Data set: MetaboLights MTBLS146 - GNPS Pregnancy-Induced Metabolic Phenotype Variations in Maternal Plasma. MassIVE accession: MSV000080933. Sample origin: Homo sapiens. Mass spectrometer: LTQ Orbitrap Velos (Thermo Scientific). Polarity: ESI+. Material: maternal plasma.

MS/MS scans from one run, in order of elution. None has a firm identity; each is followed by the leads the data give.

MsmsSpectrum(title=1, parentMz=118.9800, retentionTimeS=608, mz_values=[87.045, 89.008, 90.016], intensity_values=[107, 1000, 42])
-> Likely inorganic or metal-containing ion. This scan alone may not settle the call. Confidence 0.78.

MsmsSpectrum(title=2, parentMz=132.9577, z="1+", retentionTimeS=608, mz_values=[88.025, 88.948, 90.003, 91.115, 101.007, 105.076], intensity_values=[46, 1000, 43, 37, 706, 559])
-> Likely inorganic or metal-containing ion. This scan alone may not settle the call. Confidence 0.77.

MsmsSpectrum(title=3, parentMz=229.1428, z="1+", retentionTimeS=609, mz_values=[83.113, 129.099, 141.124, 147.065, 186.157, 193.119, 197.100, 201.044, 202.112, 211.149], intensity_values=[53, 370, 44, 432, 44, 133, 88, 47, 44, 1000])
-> Tentative composition C12H21O4+. This scan alone may not settle the call. Much of the strong signal is not assigned to this ion.

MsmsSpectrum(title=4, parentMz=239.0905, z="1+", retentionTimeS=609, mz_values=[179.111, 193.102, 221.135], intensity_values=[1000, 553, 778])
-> Tentative composition C12H15O5+. This scan alone may not settle the call. Much of the strong signal is not assigned to this ion.

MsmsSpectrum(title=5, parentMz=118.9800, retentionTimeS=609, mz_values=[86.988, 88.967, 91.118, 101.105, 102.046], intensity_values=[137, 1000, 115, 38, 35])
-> Likely inorganic or metal-containing ion. This scan alone may not settle the call. Confidence 0.78.

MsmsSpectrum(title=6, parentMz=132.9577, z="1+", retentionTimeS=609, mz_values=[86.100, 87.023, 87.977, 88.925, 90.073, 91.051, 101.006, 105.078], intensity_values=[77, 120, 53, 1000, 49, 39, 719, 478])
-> Likely inorganic or metal-containing ion. This scan alone may not settle the call. Confidence 0.74.

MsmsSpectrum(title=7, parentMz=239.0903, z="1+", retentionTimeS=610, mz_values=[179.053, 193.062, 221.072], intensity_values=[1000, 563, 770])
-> Tentative composition C12H15O5+. This scan alone may not settle the call. Much of the strong signal is not assigned to this ion.

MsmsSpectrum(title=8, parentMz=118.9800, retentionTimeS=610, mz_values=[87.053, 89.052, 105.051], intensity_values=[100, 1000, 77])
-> Likely inorganic or metal-containing ion. This scan alone may not settle the call. Confidence 0.78.

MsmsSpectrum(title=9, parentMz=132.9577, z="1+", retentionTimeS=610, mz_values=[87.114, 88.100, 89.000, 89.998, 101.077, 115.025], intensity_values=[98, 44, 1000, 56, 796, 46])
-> Likely inorganic or metal-containing ion. This scan alone may not settle the call. Confidence 0.75.

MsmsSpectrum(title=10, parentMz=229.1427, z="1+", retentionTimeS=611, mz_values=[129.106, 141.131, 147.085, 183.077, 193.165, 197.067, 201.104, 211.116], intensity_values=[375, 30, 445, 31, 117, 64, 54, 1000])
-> Tentative composition C12H21O4+. This scan alone may not settle the call. Much of the strong signal is not assigned to this ion.

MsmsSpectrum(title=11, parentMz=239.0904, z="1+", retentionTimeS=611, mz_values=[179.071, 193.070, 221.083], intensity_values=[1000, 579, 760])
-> Tentative composition C12H15O5+. Confidence 0.51.
Assigned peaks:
- m/z 179.071 C10H11O3+ loss of C2H4O2
- m/z 221.083 C12H13O4+ loss of H2O
Chance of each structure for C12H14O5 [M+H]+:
- 0.14 3-(2,4-dimethoxy-6-methylphenyl)-3-oxopropanoic acid, COc1cc(C)c(C(=O)CC(=O)O)c(OC)c1
- 0.86 something else

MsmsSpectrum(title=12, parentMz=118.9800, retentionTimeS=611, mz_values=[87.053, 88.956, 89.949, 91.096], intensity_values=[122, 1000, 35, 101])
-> Likely inorganic or metal-containing ion. This scan alone may not settle the call. Confidence 0.78.

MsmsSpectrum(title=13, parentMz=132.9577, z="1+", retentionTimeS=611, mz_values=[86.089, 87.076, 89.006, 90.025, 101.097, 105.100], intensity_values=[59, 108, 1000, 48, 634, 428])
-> Likely inorganic or metal-containing ion. This scan alone may not settle the call. Confidence 0.74.

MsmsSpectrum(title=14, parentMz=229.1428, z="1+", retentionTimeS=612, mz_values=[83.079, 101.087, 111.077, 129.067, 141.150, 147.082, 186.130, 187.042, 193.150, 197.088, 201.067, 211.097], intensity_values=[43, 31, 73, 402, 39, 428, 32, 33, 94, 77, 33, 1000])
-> Tentative composition C12H21O4+. This scan alone may not settle the call. Much of the strong signal is not assigned to this ion.

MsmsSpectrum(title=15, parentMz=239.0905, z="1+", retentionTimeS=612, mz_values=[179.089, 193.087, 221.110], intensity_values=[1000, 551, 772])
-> Tentative composition C12H15O5+. This scan alone may not settle the call. Much of the strong signal is not assigned to this ion.

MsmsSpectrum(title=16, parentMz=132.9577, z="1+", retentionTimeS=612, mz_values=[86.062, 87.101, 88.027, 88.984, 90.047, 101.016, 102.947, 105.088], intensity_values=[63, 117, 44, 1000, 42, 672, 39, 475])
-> Likely inorganic or metal-containing ion. This scan alone may not settle the call. Confidence 0.68.

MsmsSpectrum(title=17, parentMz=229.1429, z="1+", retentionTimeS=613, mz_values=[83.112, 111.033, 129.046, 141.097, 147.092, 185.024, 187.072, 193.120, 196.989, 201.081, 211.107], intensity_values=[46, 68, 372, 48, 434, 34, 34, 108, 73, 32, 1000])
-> The ion is C12H21O4+. This scan alone may not settle the call. Much of the strong signal is not assigned to this ion.

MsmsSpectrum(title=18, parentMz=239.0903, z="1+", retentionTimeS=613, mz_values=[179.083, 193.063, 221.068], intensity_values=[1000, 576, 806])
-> Tentative composition C12H15O5+. This scan alone may not settle the call. Much of the strong signal is not assigned to this ion.

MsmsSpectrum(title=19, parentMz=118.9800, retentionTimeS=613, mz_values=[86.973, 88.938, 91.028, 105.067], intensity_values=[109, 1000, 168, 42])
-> Likely inorganic or metal-containing ion. This scan alone may not settle the call. Confidence 0.78.
